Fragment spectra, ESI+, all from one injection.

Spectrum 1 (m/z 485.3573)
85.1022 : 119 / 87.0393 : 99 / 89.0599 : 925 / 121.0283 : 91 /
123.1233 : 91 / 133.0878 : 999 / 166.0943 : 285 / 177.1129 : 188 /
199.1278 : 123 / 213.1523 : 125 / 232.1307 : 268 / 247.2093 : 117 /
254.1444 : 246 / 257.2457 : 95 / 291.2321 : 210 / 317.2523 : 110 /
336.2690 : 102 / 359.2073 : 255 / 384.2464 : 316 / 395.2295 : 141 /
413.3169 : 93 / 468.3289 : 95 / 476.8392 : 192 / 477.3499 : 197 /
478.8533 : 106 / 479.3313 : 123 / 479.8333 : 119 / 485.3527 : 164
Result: Low-mass fragments fit 89.0599 C4H9O2+. Possible markers: 89.0599 (polyethylene glycol unit). Formula: undetermined. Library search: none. tR 387 s.

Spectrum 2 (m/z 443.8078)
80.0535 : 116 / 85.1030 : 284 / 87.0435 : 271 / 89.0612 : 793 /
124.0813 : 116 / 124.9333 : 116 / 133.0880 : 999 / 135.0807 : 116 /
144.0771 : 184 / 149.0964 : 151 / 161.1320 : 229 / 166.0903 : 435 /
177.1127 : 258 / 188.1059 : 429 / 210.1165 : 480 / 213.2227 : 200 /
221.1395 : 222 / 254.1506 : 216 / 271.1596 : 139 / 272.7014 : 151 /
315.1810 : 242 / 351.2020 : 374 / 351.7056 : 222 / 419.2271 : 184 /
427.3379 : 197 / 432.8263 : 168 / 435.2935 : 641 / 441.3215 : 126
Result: Low-mass fragments fit 161.1320 C12H17+, 149.0964 C10H13O+, 135.0807 C9H11O+, 87.0435 C4H7O2+. Formula: undetermined. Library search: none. tR 389 s.

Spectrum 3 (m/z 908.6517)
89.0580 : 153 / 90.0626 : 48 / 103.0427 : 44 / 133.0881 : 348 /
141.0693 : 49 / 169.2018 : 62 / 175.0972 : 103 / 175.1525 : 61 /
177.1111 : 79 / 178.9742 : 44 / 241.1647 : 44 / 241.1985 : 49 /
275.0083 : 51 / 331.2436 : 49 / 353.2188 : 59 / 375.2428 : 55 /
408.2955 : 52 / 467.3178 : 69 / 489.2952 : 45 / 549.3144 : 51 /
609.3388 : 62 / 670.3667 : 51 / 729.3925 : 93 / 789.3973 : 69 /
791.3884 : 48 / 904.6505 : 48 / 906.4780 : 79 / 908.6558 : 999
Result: Ion formula probably C44H94NO17+. A better scan would help confirm this. tR 389 s.

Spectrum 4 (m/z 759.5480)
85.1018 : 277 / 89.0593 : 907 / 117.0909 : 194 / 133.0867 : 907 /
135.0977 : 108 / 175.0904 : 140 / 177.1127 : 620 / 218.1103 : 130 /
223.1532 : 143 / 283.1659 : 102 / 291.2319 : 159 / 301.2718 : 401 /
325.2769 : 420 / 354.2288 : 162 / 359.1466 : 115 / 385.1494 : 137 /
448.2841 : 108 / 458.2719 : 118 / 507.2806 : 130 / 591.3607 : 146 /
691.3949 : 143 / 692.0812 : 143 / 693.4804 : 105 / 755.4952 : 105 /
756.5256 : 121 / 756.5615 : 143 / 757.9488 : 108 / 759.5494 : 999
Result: Likely formula C38H78O14 ([M+H]+, ion C38H79O14+). tR 391 s.

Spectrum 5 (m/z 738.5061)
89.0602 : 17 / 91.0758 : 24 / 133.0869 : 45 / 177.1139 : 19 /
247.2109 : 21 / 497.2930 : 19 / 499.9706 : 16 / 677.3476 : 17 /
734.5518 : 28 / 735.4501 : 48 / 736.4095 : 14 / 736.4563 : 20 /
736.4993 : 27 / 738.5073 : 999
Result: Ion formula probably C39H74NNaO8P+. This ion alone may not settle the call. tR 392 s.

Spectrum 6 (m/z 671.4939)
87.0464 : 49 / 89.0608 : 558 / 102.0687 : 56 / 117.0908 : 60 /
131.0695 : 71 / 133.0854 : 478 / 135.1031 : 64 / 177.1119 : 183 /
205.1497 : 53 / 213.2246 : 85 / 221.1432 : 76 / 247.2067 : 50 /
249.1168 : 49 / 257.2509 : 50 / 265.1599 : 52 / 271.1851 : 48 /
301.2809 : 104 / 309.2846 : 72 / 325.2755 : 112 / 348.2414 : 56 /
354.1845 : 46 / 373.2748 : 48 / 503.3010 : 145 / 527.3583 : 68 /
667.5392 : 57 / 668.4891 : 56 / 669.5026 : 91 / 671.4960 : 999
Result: Likely formula C34H70O12 ([M+H]+, ion C34H71O12+). tR 393 s.

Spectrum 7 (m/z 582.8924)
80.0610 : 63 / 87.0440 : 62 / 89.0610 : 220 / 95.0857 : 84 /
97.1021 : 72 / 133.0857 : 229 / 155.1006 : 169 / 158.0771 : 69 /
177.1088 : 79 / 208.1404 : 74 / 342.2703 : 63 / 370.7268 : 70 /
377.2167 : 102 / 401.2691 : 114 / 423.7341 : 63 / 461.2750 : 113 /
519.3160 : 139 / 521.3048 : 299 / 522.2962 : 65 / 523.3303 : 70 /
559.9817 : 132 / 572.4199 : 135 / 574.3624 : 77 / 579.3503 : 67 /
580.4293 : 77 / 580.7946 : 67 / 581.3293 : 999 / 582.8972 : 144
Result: Low-mass fragments fit 95.0857 C7H11+, 87.0440 C4H7O2+. Formula: undetermined. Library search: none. tR 402 s.

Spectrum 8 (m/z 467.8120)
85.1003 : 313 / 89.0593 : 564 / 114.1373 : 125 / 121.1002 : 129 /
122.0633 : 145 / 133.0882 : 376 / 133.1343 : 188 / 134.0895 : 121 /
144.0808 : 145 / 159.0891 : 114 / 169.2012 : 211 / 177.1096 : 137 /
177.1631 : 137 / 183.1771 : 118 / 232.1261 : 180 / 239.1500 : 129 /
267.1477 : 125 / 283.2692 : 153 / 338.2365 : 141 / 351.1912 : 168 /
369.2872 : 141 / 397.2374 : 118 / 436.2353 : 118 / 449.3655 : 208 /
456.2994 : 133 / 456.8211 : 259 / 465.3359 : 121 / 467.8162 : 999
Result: Low-mass fragments fit 144.0808 C10H10N+, 133.1343 C6H17N2O+, 121.1002 C9H13+, 89.0593 C4H9O2+, 85.1003 C6H13+. Possible markers: 89.0593 (polyethylene glycol unit). Formula: undetermined. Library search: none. tR 445 s.

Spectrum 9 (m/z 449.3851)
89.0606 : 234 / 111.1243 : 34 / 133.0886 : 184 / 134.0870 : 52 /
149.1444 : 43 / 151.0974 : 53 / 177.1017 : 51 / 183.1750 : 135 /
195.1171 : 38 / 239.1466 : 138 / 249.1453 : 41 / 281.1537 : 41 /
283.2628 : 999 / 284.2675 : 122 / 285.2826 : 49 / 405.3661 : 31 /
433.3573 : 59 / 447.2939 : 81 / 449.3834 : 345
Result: Composition C25H53O6+; not identified further. A better scan would help confirm this. Much of the strong signal is not assigned to this ion. tR 459 s.

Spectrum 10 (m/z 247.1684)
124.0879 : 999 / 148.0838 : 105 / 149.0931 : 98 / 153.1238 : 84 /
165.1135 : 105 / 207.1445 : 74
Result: Ion formula probably C16H23O2+. Confidence 0.54. tR 469 s.

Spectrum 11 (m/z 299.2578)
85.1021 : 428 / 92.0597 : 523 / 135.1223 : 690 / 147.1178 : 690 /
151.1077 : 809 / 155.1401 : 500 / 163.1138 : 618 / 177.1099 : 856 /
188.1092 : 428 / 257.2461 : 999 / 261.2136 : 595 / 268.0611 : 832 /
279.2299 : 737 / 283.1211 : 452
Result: Composition C18H35O3+; not identified further. tR 499 s.

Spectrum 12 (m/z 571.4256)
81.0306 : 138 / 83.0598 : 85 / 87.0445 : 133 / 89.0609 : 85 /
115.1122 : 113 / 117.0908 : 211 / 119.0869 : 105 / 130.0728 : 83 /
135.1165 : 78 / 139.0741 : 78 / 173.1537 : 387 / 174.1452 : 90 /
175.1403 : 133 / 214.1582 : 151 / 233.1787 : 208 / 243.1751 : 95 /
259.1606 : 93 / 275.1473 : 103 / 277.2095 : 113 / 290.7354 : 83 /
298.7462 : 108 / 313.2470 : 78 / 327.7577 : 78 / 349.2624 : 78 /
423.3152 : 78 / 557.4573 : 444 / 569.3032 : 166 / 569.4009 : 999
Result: Low-mass fragments fit 173.1537 C10H21O2+, 135.1165 C10H15+, 115.1122 C7H15O+, 87.0445 C4H7O2+, 83.0598 C4H7N2+. Formula: undetermined. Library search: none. tR 515 s.

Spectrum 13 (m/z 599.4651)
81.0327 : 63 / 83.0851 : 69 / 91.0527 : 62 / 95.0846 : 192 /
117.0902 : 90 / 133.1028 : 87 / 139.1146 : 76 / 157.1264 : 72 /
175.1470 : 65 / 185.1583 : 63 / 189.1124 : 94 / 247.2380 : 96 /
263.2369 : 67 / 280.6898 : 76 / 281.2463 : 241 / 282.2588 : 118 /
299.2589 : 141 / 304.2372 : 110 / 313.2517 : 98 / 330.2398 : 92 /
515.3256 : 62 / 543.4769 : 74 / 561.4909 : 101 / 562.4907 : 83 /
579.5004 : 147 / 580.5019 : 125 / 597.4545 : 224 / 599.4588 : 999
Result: Low-mass fragments fit 95.0846 C7H11+, 83.0851 C6H11+. Formula: undetermined. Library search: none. tR 516 s.

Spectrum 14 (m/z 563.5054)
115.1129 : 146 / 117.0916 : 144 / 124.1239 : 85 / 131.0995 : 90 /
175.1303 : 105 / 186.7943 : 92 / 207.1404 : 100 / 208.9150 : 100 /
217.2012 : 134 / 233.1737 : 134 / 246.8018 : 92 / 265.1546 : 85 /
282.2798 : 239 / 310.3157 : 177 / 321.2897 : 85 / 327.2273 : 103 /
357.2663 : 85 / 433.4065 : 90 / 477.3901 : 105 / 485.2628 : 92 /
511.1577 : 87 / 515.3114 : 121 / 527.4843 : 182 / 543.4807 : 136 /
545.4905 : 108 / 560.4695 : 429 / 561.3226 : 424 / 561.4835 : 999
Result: Losses from the precursor: 2 H2O to 527.4843. Low-mass fragments fit 117.0916 C6H13O2+. Formula: undetermined. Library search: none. tR 517 s.

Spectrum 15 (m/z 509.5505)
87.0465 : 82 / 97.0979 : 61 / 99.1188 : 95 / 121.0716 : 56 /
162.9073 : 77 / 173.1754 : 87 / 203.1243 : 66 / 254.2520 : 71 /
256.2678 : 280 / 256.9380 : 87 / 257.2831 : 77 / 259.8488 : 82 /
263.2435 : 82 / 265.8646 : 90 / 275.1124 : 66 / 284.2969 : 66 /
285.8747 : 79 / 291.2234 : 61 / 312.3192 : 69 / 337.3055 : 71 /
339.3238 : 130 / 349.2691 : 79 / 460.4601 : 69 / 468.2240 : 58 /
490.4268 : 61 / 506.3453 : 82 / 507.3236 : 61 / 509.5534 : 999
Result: Low-mass fragments fit 173.1754 C8H21N4+. Formula: undetermined. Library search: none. tR 525 s.

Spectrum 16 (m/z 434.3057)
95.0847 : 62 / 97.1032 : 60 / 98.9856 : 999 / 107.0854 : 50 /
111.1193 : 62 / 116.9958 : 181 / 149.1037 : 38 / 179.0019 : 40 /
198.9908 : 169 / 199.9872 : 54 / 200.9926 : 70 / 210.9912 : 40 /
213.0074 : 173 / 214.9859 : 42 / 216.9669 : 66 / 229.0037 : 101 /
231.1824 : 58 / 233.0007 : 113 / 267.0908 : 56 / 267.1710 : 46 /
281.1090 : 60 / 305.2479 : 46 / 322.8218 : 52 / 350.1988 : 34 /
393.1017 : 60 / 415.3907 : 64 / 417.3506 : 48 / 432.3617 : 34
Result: Low-mass fragments fit 107.0854 C8H11+, 95.0847 C7H11+. Formula: undetermined. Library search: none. tR 525 s.

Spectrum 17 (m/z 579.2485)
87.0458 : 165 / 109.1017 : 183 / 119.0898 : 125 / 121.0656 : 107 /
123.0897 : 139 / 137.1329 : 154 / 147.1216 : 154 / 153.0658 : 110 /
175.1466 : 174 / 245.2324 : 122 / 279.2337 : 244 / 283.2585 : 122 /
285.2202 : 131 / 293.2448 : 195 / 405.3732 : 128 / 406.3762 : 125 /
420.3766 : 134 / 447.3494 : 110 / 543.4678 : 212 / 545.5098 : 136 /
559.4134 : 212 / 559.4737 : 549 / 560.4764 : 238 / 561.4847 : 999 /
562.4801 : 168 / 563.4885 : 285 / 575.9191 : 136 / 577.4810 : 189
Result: Low-mass fragments fit 137.1329 C10H17+, 109.1017 C8H13+. Formula: undetermined. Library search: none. tR 532 s.

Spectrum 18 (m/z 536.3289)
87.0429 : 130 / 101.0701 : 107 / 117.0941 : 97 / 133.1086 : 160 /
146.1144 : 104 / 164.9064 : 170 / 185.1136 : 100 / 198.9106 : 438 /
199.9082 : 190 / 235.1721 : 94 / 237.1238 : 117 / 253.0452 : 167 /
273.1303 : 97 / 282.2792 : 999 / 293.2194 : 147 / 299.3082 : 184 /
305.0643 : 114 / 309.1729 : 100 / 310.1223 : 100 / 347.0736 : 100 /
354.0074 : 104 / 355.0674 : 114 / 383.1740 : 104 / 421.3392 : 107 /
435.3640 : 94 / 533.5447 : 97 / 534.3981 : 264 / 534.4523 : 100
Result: Low-mass fragments fit 101.0701 C4H9N2O+. Formula: undetermined. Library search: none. tR 533 s.

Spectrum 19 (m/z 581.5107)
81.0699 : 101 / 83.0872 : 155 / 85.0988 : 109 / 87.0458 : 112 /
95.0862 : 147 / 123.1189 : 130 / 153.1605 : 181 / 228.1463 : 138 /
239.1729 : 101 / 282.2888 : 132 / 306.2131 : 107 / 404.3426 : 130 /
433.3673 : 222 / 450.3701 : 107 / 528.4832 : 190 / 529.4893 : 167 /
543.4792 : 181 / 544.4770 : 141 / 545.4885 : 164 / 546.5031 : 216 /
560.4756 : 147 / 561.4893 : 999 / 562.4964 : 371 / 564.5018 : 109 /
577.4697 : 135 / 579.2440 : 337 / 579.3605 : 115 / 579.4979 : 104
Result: Losses from the precursor: 2 H2O to 545.4885. Low-mass fragments fit 95.0862 C7H11+, 81.0699 C6H9+. Formula: undetermined. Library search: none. tR 534 s.

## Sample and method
Species: Homo sapiens
Mass spectrometer: maXis impact HD
Study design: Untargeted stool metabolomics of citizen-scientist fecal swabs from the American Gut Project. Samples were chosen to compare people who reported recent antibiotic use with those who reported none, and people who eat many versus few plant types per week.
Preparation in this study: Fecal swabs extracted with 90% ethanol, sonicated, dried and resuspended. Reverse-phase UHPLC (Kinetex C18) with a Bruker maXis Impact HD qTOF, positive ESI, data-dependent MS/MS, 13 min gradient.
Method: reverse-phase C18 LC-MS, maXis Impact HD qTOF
Extract: 90% ethanol-water
Material: stool (fecal swab)
Data set: American Gut Phase 1 - Metabolomics
